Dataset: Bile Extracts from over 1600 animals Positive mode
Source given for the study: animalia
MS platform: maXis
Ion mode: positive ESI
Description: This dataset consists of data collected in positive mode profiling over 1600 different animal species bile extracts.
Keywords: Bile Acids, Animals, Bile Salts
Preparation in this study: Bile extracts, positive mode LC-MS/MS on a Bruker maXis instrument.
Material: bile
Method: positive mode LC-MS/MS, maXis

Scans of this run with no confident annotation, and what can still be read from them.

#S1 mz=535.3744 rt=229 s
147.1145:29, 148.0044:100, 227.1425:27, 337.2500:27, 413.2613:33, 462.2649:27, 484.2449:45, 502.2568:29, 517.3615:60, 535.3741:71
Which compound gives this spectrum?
Ion formula probably C30H51N2O6+.
Peaks: 147.1145 C6H15N2O2+ | 227.1425 C16H19O+ | 337.2500 C19H33N2O3+ (loss of C11H18O3) | 413.2613 C21H37N2O6+ (loss of C9H14) | 517.3615 C30H49N2O5+ (loss of H2O) | 535.3741 precursor

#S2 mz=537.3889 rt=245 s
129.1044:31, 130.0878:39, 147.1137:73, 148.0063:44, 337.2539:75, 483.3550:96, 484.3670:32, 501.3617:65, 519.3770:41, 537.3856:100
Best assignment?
[M+H]+ of C30H52N2O6; best candidate, uncertain: Lys-CA, CC(CCC(=O)NC(CCCCN)C(=O)O)C1CCC2C3C(O)CC4CC(O)CCC4(C)C3CC(O)C12C.
Peaks: 130.0878 C6H12NO2+ | 147.1137 C6H15N2O2+ | 519.3770 C30H51N2O5+ (loss of H2O) | 537.3856 precursor
Chance of each structure for C30H52N2O6 [M+H]+: Lys-CA, CC(CCC(=O)NC(CCCCN)C(=O)O)C1CCC2C3C(O)CC4CC(O)CCC4(C)C3CC(O)C12C, p=53% | other, p=47%

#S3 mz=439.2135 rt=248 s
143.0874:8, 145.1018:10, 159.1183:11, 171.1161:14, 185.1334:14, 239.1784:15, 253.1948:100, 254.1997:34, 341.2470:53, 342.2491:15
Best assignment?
Ion formula probably C23H35O6S+.
Peaks: 145.1018 C11H13+ | 159.1183 C12H15+ | 171.1161 C13H15+ | 185.1334 C14H17+ | 239.1784 C18H23+ | 253.1948 C19H25+ (loss of C4H10O6S) | 341.2470 C23H33O2+ (loss of H2O4S)

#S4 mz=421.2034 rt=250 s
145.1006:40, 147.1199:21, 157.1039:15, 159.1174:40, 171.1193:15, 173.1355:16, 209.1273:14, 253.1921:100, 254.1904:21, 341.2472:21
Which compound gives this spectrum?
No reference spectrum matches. No confident formula. Mass differences fit SO3 to 341.2472. Low-mass fragments fit 159.1174 C12H15+.

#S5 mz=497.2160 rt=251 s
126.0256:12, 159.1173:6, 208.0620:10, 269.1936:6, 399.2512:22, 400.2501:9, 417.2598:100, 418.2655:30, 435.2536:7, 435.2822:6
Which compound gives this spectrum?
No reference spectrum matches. No confident formula. Mass differences fit SO3 to 417.2598. Low-mass fragments fit 159.1173 C12H15+.

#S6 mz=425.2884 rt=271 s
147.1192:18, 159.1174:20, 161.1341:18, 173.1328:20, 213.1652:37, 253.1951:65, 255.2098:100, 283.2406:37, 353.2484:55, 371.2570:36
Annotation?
C24H41O6+; most likely C24H40O6 as [M+H]+. No structure assigned. Class: Steroids and steroid derivatives.
Peaks: 159.1174 C12H15+ | 161.1341 C12H17+ | 173.1328 C13H17+ | 213.1652 C16H21+ | 283.2406 C21H31+ (loss of C3H10O6) | 353.2484 C24H33O2+ (loss of H8O4) | 371.2570 C24H35O3+ (loss of 3 H2O)

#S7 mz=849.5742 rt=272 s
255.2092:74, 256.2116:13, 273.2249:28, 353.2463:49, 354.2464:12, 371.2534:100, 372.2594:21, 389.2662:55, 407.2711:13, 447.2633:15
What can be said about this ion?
Ion formula probably C48H81O12+.
Peaks: 255.2092 C19H27+ | 353.2463 C24H33O2+ | 389.2662 C24H37O4+ | 407.2711 C31H35+ | 447.2633 C22H39O9+

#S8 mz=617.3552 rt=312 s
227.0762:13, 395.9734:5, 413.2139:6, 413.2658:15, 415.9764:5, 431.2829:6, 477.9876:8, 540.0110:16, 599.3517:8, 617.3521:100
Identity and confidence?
Composition C35H50N2NaO6+; not identified further. This ion alone may not settle the call.

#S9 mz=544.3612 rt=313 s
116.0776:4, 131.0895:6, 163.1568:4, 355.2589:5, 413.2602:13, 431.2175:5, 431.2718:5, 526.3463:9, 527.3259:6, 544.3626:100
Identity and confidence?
Composition C30H51NNaO6+; not identified further. This ion alone may not settle the call.

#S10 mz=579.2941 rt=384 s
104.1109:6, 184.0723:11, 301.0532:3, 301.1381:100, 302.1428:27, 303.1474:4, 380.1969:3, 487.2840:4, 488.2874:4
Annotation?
Ion formula probably C32H44NaO8+. A better scan would help confirm this.

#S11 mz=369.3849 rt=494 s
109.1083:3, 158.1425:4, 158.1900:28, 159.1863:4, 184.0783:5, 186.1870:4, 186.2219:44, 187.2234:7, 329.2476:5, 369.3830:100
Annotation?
Tentatively 1-decyl-3-dodecylurea, CCCCCCCCCCCCNC(=O)NCCCCCCCCCC or a related isomer (C23H48N2O, [M+H]+).
Peaks: 158.1900 C10H24N+ | 159.1863 C9H23N2+ | 186.1870 C11H24NO+ (loss of C12H25N) | 186.2219 C12H28N+ (loss of C11H21NO) | 369.3830 precursor
Chance of each structure for C23H48N2O [M+H]+: 1-decyl-3-dodecylurea, CCCCCCCCCCCCNC(=O)NCCCCCCCCCC, p=62% | other, p=38%

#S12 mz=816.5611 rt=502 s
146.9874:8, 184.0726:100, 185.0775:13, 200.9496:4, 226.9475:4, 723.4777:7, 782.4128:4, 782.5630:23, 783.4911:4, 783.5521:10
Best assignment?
Ion formula probably C47H79NO8P+.
Peaks: 184.0726 C5H15NO4P+

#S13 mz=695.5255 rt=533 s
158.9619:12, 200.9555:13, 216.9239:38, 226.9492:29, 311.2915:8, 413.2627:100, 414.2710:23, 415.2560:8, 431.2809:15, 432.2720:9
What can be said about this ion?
[M+Na]+ of C42H72O6; probably CCCCCCCCC=CCCCCCCCC(=O)OC1CCC2(C)C(C1)CC(O)C1C2CC(O)C2(C)C(C(C)CCC(=O)O)CCC12 or a near isomer. A better scan would help confirm this.
Peaks: 311.2915 C20H39O2+ | 413.2627 C24H38NaO4+
Chance of each structure for C42H72O6 [M+Na]+: CCCCCCCCC=CCCCCCCCC(=O)OC1CCC2(C)C(C1)CC(O)C1C2CC(O)C2(C)C(C(C)CCC(=O)O)CCC12, p=34% | other, p=66%

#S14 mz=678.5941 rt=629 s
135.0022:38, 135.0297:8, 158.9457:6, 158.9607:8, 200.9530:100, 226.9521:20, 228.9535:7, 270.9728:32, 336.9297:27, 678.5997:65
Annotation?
Reads as inorganic or metal-containing ion.
